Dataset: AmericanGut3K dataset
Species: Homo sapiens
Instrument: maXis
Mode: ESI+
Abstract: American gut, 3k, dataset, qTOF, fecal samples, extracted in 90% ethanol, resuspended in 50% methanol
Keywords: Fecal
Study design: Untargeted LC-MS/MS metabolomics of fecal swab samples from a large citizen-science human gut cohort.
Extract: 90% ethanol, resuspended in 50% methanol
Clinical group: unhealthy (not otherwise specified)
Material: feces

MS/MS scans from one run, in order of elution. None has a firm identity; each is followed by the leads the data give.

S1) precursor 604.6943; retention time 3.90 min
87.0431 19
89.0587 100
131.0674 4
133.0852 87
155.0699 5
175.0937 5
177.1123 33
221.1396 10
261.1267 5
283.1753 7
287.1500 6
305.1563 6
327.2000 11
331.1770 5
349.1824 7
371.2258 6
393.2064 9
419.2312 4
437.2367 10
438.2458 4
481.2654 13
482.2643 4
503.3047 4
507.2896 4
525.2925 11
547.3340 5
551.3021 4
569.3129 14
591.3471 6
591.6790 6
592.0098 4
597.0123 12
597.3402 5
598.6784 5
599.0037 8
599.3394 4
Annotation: Fragments with one fitting formula: 155.0699 C8H11O3+, 89.0587 C4H9O2+, 87.0431 C4H7O2+. Often a marker: 89.0587 (polyethylene glycol unit); isomers are possible. No confident formula. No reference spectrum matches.

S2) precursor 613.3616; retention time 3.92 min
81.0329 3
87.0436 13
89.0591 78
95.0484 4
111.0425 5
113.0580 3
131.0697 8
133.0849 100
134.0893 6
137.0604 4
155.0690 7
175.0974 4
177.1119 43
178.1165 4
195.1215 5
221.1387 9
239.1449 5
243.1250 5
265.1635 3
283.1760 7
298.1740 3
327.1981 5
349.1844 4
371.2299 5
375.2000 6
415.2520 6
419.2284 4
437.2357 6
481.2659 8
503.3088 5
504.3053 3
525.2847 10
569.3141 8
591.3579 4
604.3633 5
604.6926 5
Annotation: Fragments with one fitting formula: 89.0591 C4H9O2+, 87.0436 C4H7O2+. Often a marker: 89.0591 (polyethylene glycol unit); isomers are possible. No confident formula. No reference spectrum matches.

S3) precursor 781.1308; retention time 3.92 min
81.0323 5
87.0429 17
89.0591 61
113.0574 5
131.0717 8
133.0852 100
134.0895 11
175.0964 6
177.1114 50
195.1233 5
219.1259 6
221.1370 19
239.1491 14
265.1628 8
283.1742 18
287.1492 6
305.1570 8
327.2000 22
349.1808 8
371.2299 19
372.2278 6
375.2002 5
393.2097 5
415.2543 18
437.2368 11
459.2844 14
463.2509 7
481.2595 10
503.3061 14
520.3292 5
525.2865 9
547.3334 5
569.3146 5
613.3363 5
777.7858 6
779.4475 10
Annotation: Fragments with one fitting formula: 89.0591 C4H9O2+, 87.0429 C4H7O2+. Often a marker: 89.0591 (polyethylene glycol unit); isomers are possible. No confident formula. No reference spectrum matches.

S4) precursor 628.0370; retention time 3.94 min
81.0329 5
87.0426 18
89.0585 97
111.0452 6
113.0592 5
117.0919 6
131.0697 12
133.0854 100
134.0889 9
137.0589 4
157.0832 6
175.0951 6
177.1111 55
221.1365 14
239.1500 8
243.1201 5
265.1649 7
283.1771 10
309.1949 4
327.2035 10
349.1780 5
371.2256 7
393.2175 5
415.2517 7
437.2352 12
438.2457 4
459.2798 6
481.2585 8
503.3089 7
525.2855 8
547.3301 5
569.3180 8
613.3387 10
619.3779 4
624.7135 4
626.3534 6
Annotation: Fragments with one fitting formula: 89.0585 C4H9O2+, 87.0426 C4H7O2+. Often a marker: 89.0585 (polyethylene glycol unit); isomers are possible. No confident formula. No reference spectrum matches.

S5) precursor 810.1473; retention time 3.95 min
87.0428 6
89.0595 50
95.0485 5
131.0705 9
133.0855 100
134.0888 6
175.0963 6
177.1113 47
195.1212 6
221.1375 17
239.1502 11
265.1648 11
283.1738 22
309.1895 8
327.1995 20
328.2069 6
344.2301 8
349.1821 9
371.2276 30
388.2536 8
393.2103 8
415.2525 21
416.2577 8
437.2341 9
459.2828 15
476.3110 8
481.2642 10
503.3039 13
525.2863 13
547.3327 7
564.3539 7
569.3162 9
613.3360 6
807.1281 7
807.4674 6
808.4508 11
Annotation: Fragments with one fitting formula: 133.0855 C6H13O3+, 131.0705 C6H11O3+, 89.0595 C4H9O2+, 87.0428 C4H7O2+. Often a marker: 133.0855 (polyethylene glycol unit), 89.0595 (polyethylene glycol unit); isomers are possible. No confident formula. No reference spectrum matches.

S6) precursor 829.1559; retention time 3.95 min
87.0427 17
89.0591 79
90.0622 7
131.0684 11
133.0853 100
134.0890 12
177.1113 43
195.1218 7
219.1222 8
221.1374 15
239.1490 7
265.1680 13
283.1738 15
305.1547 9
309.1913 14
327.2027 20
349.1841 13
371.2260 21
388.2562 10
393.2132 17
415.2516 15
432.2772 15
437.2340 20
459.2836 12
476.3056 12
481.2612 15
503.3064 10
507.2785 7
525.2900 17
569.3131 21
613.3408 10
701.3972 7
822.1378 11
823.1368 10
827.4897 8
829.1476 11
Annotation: Fragments with one fitting formula: 89.0591 C4H9O2+, 87.0427 C4H7O2+. Often a marker: 89.0591 (polyethylene glycol unit); isomers are possible. No confident formula. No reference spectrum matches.

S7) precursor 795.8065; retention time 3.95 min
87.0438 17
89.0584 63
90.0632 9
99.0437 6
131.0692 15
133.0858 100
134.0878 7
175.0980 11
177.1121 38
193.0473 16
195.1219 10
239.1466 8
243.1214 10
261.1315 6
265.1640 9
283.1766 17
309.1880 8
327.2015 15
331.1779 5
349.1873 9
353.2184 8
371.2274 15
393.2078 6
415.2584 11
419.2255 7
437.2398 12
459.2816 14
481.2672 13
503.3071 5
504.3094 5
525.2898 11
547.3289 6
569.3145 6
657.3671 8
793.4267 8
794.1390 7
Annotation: Fragments with one fitting formula: 133.0858 C6H13O3+, 89.0584 C4H9O2+, 87.0438 C4H7O2+. Often a marker: 133.0858 (polyethylene glycol unit), 89.0584 (polyethylene glycol unit); isomers are possible. No confident formula. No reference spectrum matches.

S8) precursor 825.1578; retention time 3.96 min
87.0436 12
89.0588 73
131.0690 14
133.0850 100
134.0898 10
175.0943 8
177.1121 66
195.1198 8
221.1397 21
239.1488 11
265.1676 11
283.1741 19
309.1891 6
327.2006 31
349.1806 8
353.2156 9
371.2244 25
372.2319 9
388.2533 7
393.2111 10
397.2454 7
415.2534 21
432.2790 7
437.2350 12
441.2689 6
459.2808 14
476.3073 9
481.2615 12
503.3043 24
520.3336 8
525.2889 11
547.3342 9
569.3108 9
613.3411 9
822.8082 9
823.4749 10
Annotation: Fragments with one fitting formula: 89.0588 C4H9O2+, 87.0436 C4H7O2+. Often a marker: 89.0588 (polyethylene glycol unit); isomers are possible. No confident formula. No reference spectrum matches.

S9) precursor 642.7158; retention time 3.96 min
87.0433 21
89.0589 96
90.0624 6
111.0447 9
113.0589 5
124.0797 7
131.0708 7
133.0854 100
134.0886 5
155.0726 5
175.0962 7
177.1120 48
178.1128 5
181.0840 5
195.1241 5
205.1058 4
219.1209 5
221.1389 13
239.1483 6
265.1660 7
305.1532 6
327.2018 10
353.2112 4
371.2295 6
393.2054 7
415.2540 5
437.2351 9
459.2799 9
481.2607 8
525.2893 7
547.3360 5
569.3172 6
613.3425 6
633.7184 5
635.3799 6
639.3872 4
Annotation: Fragments with one fitting formula: 89.0589 C4H9O2+, 87.0433 C4H7O2+. Often a marker: 89.0589 (polyethylene glycol unit); isomers are possible. No confident formula. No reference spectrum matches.

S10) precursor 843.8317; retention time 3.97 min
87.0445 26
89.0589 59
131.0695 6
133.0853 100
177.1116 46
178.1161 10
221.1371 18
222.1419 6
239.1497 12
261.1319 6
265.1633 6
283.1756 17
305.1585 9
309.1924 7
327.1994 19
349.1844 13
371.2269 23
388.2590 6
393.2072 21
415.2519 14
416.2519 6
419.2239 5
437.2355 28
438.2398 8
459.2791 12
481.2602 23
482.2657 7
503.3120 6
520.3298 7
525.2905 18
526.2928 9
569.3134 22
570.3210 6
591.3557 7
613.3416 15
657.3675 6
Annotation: Fragments with one fitting formula: 89.0589 C4H9O2+, 87.0445 C4H7O2+. Often a marker: 89.0589 (polyethylene glycol unit); isomers are possible. No confident formula. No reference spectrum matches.

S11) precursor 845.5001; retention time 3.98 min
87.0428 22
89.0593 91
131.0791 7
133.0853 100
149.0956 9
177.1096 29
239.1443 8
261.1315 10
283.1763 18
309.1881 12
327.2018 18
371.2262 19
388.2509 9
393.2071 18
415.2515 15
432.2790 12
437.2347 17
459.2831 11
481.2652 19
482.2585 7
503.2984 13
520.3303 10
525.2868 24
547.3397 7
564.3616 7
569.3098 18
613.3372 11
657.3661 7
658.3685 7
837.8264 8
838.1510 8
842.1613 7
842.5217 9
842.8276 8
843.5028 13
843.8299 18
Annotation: Fragments with one fitting formula: 149.0956 C10H13O+, 89.0593 C4H9O2+, 87.0428 C4H7O2+. Often a marker: 89.0593 (polyethylene glycol unit); isomers are possible. No confident formula. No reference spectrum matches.

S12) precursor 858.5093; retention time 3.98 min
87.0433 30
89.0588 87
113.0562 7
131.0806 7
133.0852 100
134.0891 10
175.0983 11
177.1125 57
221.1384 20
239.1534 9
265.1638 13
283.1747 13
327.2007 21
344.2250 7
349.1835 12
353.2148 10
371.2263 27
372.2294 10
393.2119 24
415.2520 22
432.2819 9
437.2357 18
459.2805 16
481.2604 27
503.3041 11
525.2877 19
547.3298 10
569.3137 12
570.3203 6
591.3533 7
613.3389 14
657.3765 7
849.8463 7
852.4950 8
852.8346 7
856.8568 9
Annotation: Fragments with one fitting formula: 131.0806 C5H11N2O2+, 89.0588 C4H9O2+, 87.0433 C4H7O2+. Often a marker: 89.0588 (polyethylene glycol unit); isomers are possible. No confident formula. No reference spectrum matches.

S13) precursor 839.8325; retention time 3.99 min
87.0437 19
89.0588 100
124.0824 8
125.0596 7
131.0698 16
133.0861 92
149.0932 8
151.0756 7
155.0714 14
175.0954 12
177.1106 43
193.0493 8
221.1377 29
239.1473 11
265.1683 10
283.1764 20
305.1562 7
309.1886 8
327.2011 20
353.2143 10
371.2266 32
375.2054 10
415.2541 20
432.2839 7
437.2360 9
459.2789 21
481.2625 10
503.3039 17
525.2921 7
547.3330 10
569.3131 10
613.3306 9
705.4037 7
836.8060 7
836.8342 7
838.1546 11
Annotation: Fragments with one fitting formula: 151.0756 C9H11O2+, 133.0861 C6H13O3+, 125.0596 C7H9O2+, 89.0588 C4H9O2+, 87.0437 C4H7O2+. Often a marker: 133.0861 (polyethylene glycol unit), 89.0588 (polyethylene glycol unit); isomers are possible. No confident formula. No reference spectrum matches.

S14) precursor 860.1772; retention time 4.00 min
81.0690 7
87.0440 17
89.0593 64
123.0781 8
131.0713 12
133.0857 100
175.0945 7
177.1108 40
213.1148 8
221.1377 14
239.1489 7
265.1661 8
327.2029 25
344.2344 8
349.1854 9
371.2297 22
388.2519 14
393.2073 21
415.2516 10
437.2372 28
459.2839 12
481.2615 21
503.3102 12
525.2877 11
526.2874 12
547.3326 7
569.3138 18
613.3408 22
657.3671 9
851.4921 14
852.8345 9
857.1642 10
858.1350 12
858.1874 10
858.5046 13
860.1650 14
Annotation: Fragments with one fitting formula: 133.0857 C6H13O3+, 89.0593 C4H9O2+, 87.0440 C4H7O2+, 81.0690 C6H9+. Often a marker: 133.0857 (polyethylene glycol unit), 89.0593 (polyethylene glycol unit); isomers are possible. No confident formula. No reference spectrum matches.

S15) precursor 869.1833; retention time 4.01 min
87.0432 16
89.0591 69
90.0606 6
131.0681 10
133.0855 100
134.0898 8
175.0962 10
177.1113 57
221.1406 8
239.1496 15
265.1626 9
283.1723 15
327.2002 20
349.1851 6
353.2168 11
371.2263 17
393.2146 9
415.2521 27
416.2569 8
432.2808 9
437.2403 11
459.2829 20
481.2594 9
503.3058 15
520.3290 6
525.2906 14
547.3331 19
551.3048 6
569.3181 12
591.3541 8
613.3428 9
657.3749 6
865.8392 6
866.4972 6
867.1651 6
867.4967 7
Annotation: Fragments with one fitting formula: 133.0855 C6H13O3+, 89.0591 C4H9O2+, 87.0432 C4H7O2+. Often a marker: 133.0855 (polyethylene glycol unit), 89.0591 (polyethylene glycol unit); isomers are possible. No confident formula. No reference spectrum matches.

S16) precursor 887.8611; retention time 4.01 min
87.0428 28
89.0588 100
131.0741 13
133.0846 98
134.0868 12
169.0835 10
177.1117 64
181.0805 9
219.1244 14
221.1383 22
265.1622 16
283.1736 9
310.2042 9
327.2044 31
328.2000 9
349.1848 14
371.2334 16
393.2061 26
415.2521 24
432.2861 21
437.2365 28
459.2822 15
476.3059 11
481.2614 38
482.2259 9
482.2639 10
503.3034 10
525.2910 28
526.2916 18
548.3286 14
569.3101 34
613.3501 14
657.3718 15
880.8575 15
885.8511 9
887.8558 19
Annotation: Fragments with one fitting formula: 89.0588 C4H9O2+, 87.0428 C4H7O2+. Often a marker: 89.0588 (polyethylene glycol unit); isomers are possible. No confident formula. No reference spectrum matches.
